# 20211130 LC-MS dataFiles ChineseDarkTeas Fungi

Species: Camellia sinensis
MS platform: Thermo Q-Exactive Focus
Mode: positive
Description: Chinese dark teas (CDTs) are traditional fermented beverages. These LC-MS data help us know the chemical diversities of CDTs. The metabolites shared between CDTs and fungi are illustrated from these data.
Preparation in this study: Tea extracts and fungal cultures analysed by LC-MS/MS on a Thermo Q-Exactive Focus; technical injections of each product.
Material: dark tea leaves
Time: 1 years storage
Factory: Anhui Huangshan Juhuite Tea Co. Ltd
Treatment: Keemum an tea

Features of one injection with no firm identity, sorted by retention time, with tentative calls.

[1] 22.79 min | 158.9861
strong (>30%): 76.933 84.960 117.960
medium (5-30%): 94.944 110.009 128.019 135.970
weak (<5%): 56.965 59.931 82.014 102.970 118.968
Likely inorganic or metal-containing ion. A better scan would help confirm this. Confidence 0.78.

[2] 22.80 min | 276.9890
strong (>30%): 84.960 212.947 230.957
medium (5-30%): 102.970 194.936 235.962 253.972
Likely inorganic or metal-containing ion. Confidence 0.80.

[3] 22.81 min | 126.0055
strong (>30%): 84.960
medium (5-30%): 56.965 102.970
Likely inorganic or metal-containing ion. Confidence 0.80.
